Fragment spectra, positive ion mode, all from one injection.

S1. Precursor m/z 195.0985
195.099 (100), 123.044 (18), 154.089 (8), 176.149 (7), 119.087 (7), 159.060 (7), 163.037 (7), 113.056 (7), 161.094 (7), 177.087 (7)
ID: Tentative composition C9H16NaO3+. This scan alone may not settle the call. It comes off at 4.0 min.

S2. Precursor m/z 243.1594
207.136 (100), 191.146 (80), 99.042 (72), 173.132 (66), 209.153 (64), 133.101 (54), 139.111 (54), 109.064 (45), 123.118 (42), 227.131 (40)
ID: Tentative composition C13H23O4+. This scan alone may not settle the call. It comes off at 4.0 min.

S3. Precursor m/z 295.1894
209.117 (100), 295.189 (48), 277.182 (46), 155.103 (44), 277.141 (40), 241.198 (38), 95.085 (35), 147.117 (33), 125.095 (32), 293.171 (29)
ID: Ion formula C17H27O4+; adduct and structure open. This scan alone may not settle the call. It comes off at 4.0 min.

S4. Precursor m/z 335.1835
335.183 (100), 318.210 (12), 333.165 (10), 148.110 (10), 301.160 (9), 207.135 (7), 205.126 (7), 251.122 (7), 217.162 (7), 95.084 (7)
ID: Tentative composition C17H28NaO5+. This scan alone may not settle the call. It comes off at 4.0 min.

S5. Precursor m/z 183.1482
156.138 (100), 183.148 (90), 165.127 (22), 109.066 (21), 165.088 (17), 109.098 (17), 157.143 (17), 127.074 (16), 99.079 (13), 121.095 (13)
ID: Tentative composition C10H19N2O+. This scan alone may not settle the call. It comes off at 4.0 min.

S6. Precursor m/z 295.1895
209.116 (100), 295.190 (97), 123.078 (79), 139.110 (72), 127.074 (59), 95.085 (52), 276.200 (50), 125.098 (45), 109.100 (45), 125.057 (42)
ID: Ion formula C17H27O4+; adduct and structure open. This scan alone may not settle the call. It comes off at 4.0 min.

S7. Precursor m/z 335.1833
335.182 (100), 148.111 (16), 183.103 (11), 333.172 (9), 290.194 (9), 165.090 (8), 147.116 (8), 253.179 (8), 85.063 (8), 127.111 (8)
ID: Tentative composition C17H28NaO5+. This scan alone may not settle the call. It comes off at 4.0 min.

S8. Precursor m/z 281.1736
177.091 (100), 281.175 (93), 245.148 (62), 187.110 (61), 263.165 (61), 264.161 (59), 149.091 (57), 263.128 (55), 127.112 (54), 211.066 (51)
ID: Tentative composition C16H25O4+. This scan alone may not settle the call. Much of the strong signal is not assigned to this ion. It comes off at 4.1 min.

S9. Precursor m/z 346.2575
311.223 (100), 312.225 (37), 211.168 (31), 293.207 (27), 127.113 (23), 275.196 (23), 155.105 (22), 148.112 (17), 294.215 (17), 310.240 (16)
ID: Tentative composition C18H36NO5+. This scan alone may not settle the call. It comes off at 4.1 min.

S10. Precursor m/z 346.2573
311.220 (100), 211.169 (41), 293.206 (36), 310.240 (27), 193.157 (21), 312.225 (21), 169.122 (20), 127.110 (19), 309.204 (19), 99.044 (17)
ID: Tentative composition C18H36NO5+. This scan alone may not settle the call. It comes off at 4.1 min.

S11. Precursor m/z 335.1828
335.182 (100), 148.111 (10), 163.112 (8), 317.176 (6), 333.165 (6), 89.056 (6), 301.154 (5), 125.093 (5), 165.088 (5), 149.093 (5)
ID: Tentative composition C17H28NaO5+. This scan alone may not settle the call. It comes off at 4.1 min.

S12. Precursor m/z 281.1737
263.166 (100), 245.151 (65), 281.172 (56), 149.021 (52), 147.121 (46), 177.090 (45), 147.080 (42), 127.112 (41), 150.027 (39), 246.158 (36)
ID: Losses from the precursor: 2 H2O to 245.151. It comes off at 4.1 min.

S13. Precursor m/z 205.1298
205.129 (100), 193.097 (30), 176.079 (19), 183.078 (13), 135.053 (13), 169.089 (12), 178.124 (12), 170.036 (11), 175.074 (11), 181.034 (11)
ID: Unknown. It comes off at 4.1 min.

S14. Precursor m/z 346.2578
311.221 (100, C18H31O4+ loss of H2O + NH3), 293.208 (32), 123.080 (28, C8H11O+), 165.124 (23), 310.239 (23, C18H32NO3+ loss of 2 H2O), 275.202 (23, C18H27O2+ loss of H9NO3), 211.171 (16), 327.206 (16), 111.077 (14), 312.224 (14)
ID: Tentative composition C18H36NO5+. (p = 0.51). It comes off at 4.1 min.

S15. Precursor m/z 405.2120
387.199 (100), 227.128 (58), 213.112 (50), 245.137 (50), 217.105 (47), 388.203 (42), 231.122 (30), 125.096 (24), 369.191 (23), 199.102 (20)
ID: Losses from the precursor: 2 H2O to 369.191. It comes off at 4.1 min.

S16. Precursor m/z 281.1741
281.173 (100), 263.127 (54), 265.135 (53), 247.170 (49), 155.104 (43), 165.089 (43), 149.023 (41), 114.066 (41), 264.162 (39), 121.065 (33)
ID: Ion formula C16H25O4+; adduct and structure open. This scan alone may not settle the call. Much of the strong signal is not assigned to this ion. It comes off at 4.1 min.

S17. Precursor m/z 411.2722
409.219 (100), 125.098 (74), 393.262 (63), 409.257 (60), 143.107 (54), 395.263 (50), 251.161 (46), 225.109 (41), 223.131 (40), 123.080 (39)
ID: Tentative composition C23H39O6+. This scan alone may not settle the call. It comes off at 4.1 min.

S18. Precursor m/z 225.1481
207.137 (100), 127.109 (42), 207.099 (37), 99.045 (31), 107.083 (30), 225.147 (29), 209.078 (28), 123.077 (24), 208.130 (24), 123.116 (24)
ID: Tentative composition C13H21O3+. Much of the strong signal is not assigned to this ion. It comes off at 4.1 min.

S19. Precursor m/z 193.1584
135.116 (100, C10H15+ loss of C3H6O), 175.147 (71), 193.159 (47, C13H21O+ (precursor)), 133.101 (41, C10H13+ loss of C3H8O), 107.083 (17), 137.096 (17, C9H13O+ loss of C4H8), 93.068 (11), 119.085 (11, C9H11+ loss of C4H10O), 95.083 (10), 142.984 (9)
ID: Ion formula C13H21O+; adduct and structure open. This scan alone may not settle the call. (p = 0.96). It comes off at 4.1 min.
Structure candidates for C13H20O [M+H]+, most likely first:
Ionone, CC(=O)C=CC1C(C)=CCCC1(C)C 39%
1-(3-methyl-6-prop-1-en-2-ylcyclohex-2-en-1-yl)propan-2-one, C=C(C)C1CCC(C)=CC1CC(C)=O 5%
other 56%

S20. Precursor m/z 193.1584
135.116 (100), 175.148 (97, C13H19+ loss of H2O), 193.158 (53, C13H21O+ (precursor)), 133.101 (30, C10H13+ loss of C3H8O), 119.086 (18, C9H11+ loss of C4H10O), 93.069 (18), 107.086 (16, C8H11+ loss of C5H10O), 136.120 (14), 123.078 (11), 137.094 (11)
ID: Ion formula C13H21O+; adduct and structure open. (p = 0.98). It comes off at 4.2 min.
Structure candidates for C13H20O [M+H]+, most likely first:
Ionone, CC(=O)C=CC1C(C)=CCCC1(C)C 44%
1-(3-methyl-6-prop-1-en-2-ylcyclohex-2-en-1-yl)propan-2-one, C=C(C)C1CCC(C)=CC1CC(C)=O 5%
other 51%

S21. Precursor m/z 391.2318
373.221 (100, C20H31F2O4+ loss of H2O), 231.124 (42, C11H19O5+ loss of C9H14F2), 355.211 (40), 227.125 (28, C13H17F2O+ loss of C7H16O4), 389.195 (28), 157.084 (26), 217.143 (22, C11H21O4+ loss of C9H12F2O), 245.138 (22, C12H21O5+ loss of C8H12F2), 262.122 (20), 374.223 (20)
ID: Tentatively Lubiprostone, CCCCC(F)(F)C1(O)CCC2C(CC(=O)C2CCCCCCC(=O)O)O1 (C20H32F2O5, [M+H]+). This scan alone may not settle the call. (p = 0.51). It comes off at 4.2 min.
Structure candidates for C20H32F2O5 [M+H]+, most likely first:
Lubiprostone, CCCCC(F)(F)C1(O)CCC2C(CC(=O)C2CCCCCCC(=O)O)O1 51%
other 49%

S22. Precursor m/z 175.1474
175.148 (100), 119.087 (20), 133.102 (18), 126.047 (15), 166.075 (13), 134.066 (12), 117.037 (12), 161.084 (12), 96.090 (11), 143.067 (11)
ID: Tentative composition C13H19+. This scan alone may not settle the call. It comes off at 4.2 min.

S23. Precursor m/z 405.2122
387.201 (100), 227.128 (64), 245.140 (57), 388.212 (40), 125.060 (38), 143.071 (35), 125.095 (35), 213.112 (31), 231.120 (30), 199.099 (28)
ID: Ion formula C19H33O9+; adduct and structure open. This scan alone may not settle the call. It comes off at 4.2 min.

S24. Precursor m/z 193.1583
135.116 (100, C10H15+ loss of C3H6O), 175.148 (95, C13H19+ loss of H2O), 193.157 (56, C13H21O+ (precursor)), 133.101 (27, C10H13+ loss of C3H8O), 176.149 (19), 119.085 (16, C9H11+ loss of C4H10O), 136.114 (15), 107.085 (14, C8H11+ loss of C5H10O), 93.070 (12, C7H9+ loss of C6H12O), 147.115 (11)
ID: Ion C13H21O+, likely [M+H]+ of C13H20O; structure open. (p = 0.75). It comes off at 4.2 min.
Structure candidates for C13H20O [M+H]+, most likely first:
1-(3-methyl-6-prop-1-en-2-ylcyclohex-2-en-1-yl)propan-2-one, C=C(C)C1CCC(C)=CC1CC(C)=O 7%
CC(=O)CCC1=C(C)C=CCC1(C)C 7%
other 86%

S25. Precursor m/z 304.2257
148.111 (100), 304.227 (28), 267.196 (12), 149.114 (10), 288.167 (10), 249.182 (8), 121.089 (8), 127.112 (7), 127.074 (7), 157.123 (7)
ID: Small ions: 157.123 C9H17O2+, 148.111 C10H14N+, 127.112 C8H15O+. Tentative formulas, best first: C19H30NO2+ (30% of fragment height). It comes off at 4.2 min.

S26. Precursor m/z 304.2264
148.111 (100, C10H14N+ loss of C9H16O2), 304.228 (19, C19H30NO2+ (precursor)), 149.114 (11), 107.085 (10, C8H11+ loss of C11H19NO2), 95.084 (8), 121.100 (7), 302.233 (7), 245.069 (6), 249.188 (6), 111.081 (6, C7H11O+ loss of C12H19NO)
ID: Tentative composition C19H30NO2+. (p = 0.65). It comes off at 4.2 min.

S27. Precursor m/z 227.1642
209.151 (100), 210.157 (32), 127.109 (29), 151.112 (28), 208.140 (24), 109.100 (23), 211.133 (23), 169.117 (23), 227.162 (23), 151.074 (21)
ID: Ion formula C13H23O3+; adduct and structure open. Much of the strong signal is not assigned to this ion. It comes off at 4.2 min.

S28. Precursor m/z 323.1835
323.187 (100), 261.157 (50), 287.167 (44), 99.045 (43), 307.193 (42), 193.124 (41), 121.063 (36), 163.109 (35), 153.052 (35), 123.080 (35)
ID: Tentative composition C18H27O5+. This scan alone may not settle the call. It comes off at 4.2 min.

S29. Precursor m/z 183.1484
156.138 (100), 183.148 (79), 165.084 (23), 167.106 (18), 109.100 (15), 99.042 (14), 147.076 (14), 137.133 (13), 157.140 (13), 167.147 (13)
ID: Tentative composition C10H19N2O+. This scan alone may not settle the call. It comes off at 4.2 min.

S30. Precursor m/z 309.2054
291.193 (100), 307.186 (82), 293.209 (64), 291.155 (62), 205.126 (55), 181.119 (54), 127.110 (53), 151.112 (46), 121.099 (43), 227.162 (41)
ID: Losses from the precursor: H2O to 291.193. It comes off at 4.2 min.

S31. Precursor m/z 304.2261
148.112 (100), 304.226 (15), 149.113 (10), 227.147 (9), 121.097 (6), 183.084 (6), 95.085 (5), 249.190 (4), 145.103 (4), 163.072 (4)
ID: Small ions: 148.112 C10H14N+. Tentative formulas, best first: C19H30NO2+ (36% of fragment height). It comes off at 4.2 min.

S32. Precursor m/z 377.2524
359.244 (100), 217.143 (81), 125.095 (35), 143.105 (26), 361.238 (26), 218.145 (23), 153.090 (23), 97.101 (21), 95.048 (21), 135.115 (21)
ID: Ion formula C19H37O7+; adduct and structure open. This scan alone may not settle the call. It comes off at 4.2 min.

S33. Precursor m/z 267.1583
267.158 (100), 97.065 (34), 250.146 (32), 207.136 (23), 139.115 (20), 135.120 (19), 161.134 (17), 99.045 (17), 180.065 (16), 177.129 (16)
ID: Tentative composition C15H23O4+. It comes off at 4.2 min.

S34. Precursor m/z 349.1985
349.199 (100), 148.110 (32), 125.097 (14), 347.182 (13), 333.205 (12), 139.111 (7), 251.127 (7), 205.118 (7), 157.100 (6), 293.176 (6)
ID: Tentative composition C18H30NaO5+. This ion alone may not settle the call. It comes off at 4.3 min.

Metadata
Listed for the study as a whole: Homo sapiens, environmental samples
MS platform: maXis
Study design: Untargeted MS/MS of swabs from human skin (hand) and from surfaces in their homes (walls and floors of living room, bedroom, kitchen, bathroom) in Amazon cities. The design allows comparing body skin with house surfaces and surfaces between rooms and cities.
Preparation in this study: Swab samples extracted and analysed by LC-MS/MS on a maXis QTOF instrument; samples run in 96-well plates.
Material: house floor surface
Data set: Amazon skin and environmental samples
Tags: Amazon, skin, environment
MassIVE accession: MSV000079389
